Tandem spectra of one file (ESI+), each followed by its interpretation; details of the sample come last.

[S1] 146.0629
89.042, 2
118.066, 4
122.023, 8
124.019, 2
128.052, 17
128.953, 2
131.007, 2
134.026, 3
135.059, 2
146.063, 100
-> Ion formula probably C6H12NOS+. This scan alone may not settle the call. RT = 128 s

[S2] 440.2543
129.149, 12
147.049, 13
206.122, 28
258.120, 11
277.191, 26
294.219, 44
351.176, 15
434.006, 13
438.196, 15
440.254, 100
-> Ion formula probably C25H34N3O4+. RT = 150 s

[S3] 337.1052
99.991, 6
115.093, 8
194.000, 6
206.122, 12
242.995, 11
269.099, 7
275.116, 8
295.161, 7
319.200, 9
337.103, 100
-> Ion formula probably C18H18NaO5+. Another ion of the same compound would help confirm this. RT = 118 s

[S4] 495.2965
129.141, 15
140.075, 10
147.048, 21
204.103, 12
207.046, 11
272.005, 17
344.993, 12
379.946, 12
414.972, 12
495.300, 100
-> Composition C28H39N4O4+; not identified further. This scan alone may not settle the call. RT = 134 s

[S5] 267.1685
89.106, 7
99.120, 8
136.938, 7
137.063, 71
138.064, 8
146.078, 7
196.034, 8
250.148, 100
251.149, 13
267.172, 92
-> Ion formula probably C14H23N2O3+. This scan alone may not settle the call. Much of the strong signal is not assigned to this ion. RT = 65 s

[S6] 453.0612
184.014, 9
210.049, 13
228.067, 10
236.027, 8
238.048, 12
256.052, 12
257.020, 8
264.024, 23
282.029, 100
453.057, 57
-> Candidate ion formulas, none certain: C18H17N2O10S+ (score 0.10, explains 85%). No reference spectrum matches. RT = 94 s

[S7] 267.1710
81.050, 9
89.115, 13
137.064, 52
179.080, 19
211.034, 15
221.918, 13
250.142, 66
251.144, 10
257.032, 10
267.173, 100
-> Likely formula C14H22N2O3 ([M+H]+, ion C14H23N2O3+). RT = 57 s

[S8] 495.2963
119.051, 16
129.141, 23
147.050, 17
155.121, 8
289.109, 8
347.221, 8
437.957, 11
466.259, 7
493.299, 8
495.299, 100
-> Composition C28H39N4O4+; not identified further. This scan alone may not settle the call. RT = 136 s

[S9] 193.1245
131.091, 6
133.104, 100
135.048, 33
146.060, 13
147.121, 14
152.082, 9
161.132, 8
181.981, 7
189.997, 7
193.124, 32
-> Losses from the precursor: C2H4O2 to 133.104. No formula scored well. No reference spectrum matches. RT = 138 s

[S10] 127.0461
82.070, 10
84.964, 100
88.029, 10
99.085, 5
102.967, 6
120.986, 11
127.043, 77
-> Reads as inorganic or metal-containing ion. Confidence 0.80. RT = 78 s

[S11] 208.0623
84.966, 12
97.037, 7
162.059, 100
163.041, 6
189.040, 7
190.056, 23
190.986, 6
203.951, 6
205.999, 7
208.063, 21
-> Composition C10H10NO4+; not identified further. This scan alone may not settle the call. RT = 89 s

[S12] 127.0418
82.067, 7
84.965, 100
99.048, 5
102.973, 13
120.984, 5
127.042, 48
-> Reads as inorganic or metal-containing ion. Confidence 0.80. RT = 48 s

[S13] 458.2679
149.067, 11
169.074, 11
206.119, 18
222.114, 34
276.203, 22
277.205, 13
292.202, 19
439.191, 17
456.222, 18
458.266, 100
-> Ion formula probably C25H36N3O5+. This scan alone may not settle the call. RT = 145 s

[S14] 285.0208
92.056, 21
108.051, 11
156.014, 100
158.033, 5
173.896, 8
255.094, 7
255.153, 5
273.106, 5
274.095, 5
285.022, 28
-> Composition C10H10ClN4O2S+; not identified further. Much of the strong signal is not assigned to this ion. RT = 150 s

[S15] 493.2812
129.144, 5
155.120, 4
198.163, 3
237.093, 3
251.073, 4
265.087, 7 "C17H13O3+"
464.250, 3
465.254, 3
476.253, 4 "C28H34N3O4+ loss of NH3"
493.280, 100 "C28H37N4O4+ (precursor)"
-> Tentatively O=C1C2c3cc(ccc3OC2c2ccc(O)cc2)C2CC(O)=NCCCN1CCCCNCCCN2 or a related isomer (C28H36N4O4, [M+H]+). This scan alone may not settle the call. Confidence 0.51. RT = 149 s.
Structure candidates for C28H36N4O4 [M+H]+, most likely first: 34% O=C1C2c3cc(ccc3OC2c2ccc(O)cc2)C2CC(O)=NCCCN1CCCCNCCCN2; 10% O=C1CC2NCCCNCCCCN(CCCN1)C(=O)C1c3c(cccc32)OC1c1ccc(O)cc1; 5% O=C1CC2NCCCNCCCCN(CCCN1)C(=O)C=Cc1ccc(O)c(c1)Oc1ccc2cc1; 51% something else

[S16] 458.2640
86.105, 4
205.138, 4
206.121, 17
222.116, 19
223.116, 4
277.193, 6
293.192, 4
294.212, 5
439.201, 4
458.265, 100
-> Composition C25H36N3O5+; not identified further. This scan alone may not settle the call. RT = 144 s

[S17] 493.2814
100.077, 3 "C5H10NO+"
129.143, 6
155.119, 6
225.091, 3 "C15H13O2+"
251.071, 3 "C16H11O3+"
265.089, 7
421.218, 4
466.269, 4 "C27H36N3O4+ loss of HCN"
476.254, 6 "C28H34N3O4+ loss of NH3"
493.282, 100 "C28H37N4O4+ (precursor)"
-> Tentatively O=C1C2c3cc(ccc3OC2c2ccc(O)cc2)C2CC(O)=NCCCN1CCCCNCCCN2 or a related isomer (C28H36N4O4, [M+H]+). This scan alone may not settle the call. Confidence 0.51. RT = 146 s.
Structure candidates for C28H36N4O4 [M+H]+, most likely first: 38% O=C1C2c3cc(ccc3OC2c2ccc(O)cc2)C2CC(O)=NCCCN1CCCCNCCCN2; 11% O=C1CC2NCCCNCCCCN(CCCN1)C(=O)C1c3c(cccc32)OC1c1ccc(O)cc1; 5% O=C1CC2NCCCNCCCCN(CCCN1)C(=O)C=Cc1ccc(O)c(c1)Oc1ccc2cc1; 46% something else

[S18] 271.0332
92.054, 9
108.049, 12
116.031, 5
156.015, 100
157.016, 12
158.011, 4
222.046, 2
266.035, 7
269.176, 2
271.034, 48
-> Composition C9H11N4O2S2+; not identified further. This scan alone may not settle the call. RT = 131 s

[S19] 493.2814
129.144, 4
155.122, 4
198.163, 3
223.080, 3
240.171, 3 "C12H22N3O2+"
251.071, 6 "C16H11O3+"
265.087, 4 "C17H13O3+"
464.253, 5 "C27H34N3O4+ loss of CH3N"
476.256, 3 "C28H34N3O4+ loss of NH3"
493.281, 100 "C28H37N4O4+ (precursor)"
-> Tentatively O=C1C2c3cc(ccc3OC2c2ccc(O)cc2)C2CC(O)=NCCCN1CCCCNCCCN2 or a related isomer (C28H36N4O4, [M+H]+). This scan alone may not settle the call. Confidence 0.51. RT = 147 s.
Structure candidates for C28H36N4O4 [M+H]+, most likely first: 38% O=C1C2c3cc(ccc3OC2c2ccc(O)cc2)C2CC(O)=NCCCN1CCCCNCCCN2; 11% O=C1CC2NCCCNCCCCN(CCCN1)C(=O)C1c3c(cccc32)OC1c1ccc(O)cc1; 5% O=C1CC2NCCCNCCCCN(CCCN1)C(=O)C=Cc1ccc(O)c(c1)Oc1ccc2cc1; 46% something else

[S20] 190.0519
116.043, 5
130.070, 7
144.052, 11
144.086, 6
145.052, 7
148.042, 11 "C5H10NO2S+ loss of C2H2O"
162.015, 8
162.059, 100 "C6H12NO2S+ loss of CO"
167.989, 6
190.054, 13 "C7H12NO3S+ (precursor)"
-> Likely formula C7H11NO3S ([M+H]+, ion C7H12NO3S+). This scan alone may not settle the call. Confidence 0.86. RT = 91 s.
Structure candidates for C7H11NO3S [M+H]+, most likely first: 9% CC(NC1CCSC1=O)C(=O)O; 8% CC1(C)SCC(C(=O)O)N1C=O; 4% 3-[formyl(methyl)amino]thiolane-3-carboxylic acid, CN(C=O)C1(C(=O)O)CCSC1; 3% 3-formyl-5,5-dimethyl-1,3-thiazolidine-4-carboxylic acid, CC1(C)SCN(C=O)C1C(=O)O; 3% 6,6-dimethyl-5-oxothiomorpholine-3-carboxylic acid, CC1(C)SCC(C(=O)O)NC1=O; 73% something else

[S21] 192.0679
128.053, 7 "C6H10NS+ loss of CH2O2 + H2O"
129.058, 1
132.047, 3
146.063, 100 "C6H12NOS+ loss of CH2O2"
147.067, 8
174.058, 32 "C7H12NO2S+ loss of H2O"
175.060, 2
192.069, 19 "C7H14NO3S+ (precursor)"
-> Likely formula C7H13NO3S ([M+H]+, ion C7H14NO3S+). Confidence 0.81. RT = 130 s

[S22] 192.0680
128.053, 8 "C6H10NS+ loss of CH2O2 + H2O"
132.049, 4 "C5H10NOS+ loss of C2H4O2"
146.063, 100 "C6H12NOS+ loss of CH2O2"
147.065, 6
167.981, 1
174.058, 35 "C7H12NO2S+ loss of H2O"
175.061, 5
192.068, 25 "C7H14NO3S+ (precursor)"
-> Likely formula C7H13NO3S ([M+H]+, ion C7H14NO3S+). Confidence 0.81. RT = 128 s

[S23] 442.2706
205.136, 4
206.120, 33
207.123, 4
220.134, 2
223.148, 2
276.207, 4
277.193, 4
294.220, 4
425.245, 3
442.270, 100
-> Likely formula C25H35N3O4 ([M+H]+, ion C25H36N3O4+). RT = 155 s

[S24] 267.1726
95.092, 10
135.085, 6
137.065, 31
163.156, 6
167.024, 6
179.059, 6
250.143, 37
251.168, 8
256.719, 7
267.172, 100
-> Composition C14H23N2O3+; not identified further. This scan alone may not settle the call. RT = 63 s

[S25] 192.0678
83.092, 2
110.982, 2
121.070, 2
128.054, 3
132.050, 5
146.064, 100 "C6H12NOS+ loss of CH2O2"
147.067, 7
148.067, 2
174.060, 29 "C7H12NO2S+ loss of H2O"
192.069, 18 "C7H14NO3S+ (precursor)"
-> Likely formula C7H13NO3S ([M+H]+, ion C7H14NO3S+). This scan alone may not settle the call. Confidence 0.70. RT = 127 s

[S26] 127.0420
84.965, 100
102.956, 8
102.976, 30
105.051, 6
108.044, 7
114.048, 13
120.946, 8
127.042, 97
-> Reads as inorganic or metal-containing ion. Confidence 0.80. RT = 42 s

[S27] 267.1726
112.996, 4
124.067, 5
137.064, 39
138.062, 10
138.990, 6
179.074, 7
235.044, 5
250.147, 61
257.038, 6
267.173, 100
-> Composition C14H23N2O3+; not identified further. This scan alone may not settle the call. RT = 63 s

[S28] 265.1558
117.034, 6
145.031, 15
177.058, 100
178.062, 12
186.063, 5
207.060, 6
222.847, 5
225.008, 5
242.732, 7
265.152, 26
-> Composition C14H21N2O3+; not identified further. This scan alone may not settle the call. Much of the strong signal is not assigned to this ion. RT = 109 s

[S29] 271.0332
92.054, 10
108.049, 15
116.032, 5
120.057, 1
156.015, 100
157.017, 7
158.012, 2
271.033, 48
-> [M+H]+ of C9H10N4O2S2: sulfamethizole, Cc1nnc(NS(=O)(=O)c2ccc(N)cc2)s1. RT = 133 s

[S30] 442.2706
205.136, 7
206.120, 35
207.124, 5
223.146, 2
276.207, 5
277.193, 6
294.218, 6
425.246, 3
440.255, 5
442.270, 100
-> Ion formula probably C25H36N3O4+. This scan alone may not settle the call. RT = 153 s

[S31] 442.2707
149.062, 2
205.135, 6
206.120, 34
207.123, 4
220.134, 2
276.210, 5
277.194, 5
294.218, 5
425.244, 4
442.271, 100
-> Likely formula C25H35N3O4 ([M+H]+, ion C25H36N3O4+). RT = 154 s

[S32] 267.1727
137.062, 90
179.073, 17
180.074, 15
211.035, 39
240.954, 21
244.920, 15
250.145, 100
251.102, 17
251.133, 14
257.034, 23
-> Ion formula probably C14H23N2O3+. This scan alone may not settle the call. RT = 61 s

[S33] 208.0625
116.054, 3
134.061, 5
144.000, 2
144.047, 6 "C6H10NOS+ loss of CH2O2 + H2O"
162.058, 100 "C6H12NO2S+ loss of CH2O2"
163.061, 8
190.024, 3
190.052, 34 "C7H12NO3S+ loss of H2O"
191.055, 5
208.063, 23 "C7H14NO4S+ (precursor)"
-> Likely formula C7H13NO4S ([M+H]+, ion C7H14NO4S+). Likely class: Carboxylic acids and derivatives. Confidence 0.75. RT = 90 s

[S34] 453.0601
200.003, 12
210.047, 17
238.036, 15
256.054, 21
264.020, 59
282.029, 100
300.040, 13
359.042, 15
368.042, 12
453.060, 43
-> Candidate ion formulas, none certain: C18H17N2O10S+ (score 0.26, explains 92%). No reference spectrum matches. RT = 92 s

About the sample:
Organism or sample type: Homo sapiens
Acquired on: impact
Clinical group: healthy
Method: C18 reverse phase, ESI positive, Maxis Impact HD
Extract: ethanol-water (9:1)
Material: feces
Time: day 0
Data set: Malawi Legume Study
